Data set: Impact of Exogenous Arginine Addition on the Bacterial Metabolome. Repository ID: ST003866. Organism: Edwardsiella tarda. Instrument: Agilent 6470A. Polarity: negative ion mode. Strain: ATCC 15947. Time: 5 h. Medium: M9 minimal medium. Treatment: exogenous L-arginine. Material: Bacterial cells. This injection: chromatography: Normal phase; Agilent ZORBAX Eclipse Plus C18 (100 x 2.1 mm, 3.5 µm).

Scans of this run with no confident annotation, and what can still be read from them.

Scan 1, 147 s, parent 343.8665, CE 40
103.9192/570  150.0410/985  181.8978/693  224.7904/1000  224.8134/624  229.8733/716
Likely inorganic or metal-containing ion. The spectrum may be mixed.

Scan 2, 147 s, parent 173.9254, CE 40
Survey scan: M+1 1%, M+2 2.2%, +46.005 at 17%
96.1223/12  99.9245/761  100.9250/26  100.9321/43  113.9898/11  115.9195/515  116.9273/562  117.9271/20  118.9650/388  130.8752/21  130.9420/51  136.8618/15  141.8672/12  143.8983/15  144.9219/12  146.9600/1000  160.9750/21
Likely inorganic or metal-containing ion.

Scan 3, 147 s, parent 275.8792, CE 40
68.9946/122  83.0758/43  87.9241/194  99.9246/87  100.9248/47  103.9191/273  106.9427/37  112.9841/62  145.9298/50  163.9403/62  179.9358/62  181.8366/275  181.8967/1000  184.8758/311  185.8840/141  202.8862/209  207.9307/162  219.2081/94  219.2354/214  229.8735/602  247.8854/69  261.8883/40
Likely inorganic or metal-containing ion. The spectrum may be mixed.

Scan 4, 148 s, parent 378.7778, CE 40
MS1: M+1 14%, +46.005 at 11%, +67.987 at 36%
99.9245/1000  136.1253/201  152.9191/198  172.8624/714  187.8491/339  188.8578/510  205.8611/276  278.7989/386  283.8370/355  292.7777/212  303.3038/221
Likely inorganic or metal-containing ion.

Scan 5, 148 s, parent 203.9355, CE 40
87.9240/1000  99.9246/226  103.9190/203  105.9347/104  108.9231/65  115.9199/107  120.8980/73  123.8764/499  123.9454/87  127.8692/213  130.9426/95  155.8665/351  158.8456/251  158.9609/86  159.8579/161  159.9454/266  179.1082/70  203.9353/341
Likely inorganic or metal-containing ion. The spectrum may be mixed.

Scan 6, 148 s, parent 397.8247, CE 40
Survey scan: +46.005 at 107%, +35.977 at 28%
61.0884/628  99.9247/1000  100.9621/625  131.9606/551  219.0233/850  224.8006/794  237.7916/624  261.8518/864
Likely inorganic or metal-containing ion.

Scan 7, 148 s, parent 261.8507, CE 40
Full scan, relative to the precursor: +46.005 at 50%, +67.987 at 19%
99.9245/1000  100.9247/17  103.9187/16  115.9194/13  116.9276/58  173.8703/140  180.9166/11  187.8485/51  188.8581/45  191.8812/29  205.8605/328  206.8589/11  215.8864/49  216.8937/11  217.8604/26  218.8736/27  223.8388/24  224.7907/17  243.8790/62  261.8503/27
Likely inorganic or metal-containing ion.

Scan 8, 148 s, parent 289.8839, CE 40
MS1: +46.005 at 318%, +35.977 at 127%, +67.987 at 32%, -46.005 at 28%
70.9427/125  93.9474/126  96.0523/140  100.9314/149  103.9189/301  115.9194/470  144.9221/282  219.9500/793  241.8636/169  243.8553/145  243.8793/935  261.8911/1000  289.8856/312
Likely inorganic or metal-containing ion.

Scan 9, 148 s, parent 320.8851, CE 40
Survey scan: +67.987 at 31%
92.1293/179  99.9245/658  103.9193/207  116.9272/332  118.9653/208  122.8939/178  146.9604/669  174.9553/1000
Likely inorganic or metal-containing ion.

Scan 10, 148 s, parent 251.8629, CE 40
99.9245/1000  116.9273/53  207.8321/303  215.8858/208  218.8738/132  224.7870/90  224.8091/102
Likely inorganic or metal-containing ion. The spectrum may be mixed.

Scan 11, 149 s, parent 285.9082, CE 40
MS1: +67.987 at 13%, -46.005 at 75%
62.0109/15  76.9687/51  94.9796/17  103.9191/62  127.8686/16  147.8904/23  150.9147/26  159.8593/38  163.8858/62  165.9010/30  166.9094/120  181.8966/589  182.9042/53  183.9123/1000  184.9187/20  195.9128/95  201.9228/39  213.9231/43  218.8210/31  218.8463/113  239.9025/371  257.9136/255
Likely inorganic or metal-containing ion.

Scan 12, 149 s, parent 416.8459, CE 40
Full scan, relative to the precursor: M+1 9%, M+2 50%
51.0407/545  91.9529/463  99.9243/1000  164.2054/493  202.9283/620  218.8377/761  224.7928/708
Likely inorganic or metal-containing ion.

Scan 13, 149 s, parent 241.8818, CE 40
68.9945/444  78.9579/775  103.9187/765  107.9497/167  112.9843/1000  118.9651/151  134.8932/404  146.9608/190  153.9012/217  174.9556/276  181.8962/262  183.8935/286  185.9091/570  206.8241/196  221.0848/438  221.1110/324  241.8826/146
Likely inorganic or metal-containing ion. The spectrum may be mixed.

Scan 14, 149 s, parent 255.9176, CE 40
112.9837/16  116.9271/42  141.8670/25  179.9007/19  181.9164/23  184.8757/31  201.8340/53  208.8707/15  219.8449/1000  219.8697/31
Likely inorganic or metal-containing ion. The spectrum may be mixed.

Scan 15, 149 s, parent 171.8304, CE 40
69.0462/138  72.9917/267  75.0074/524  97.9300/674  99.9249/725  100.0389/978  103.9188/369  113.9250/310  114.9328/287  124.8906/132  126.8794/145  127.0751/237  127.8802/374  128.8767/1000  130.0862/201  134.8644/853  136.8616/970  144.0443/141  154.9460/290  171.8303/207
Likely inorganic or metal-containing ion. The spectrum may be mixed.
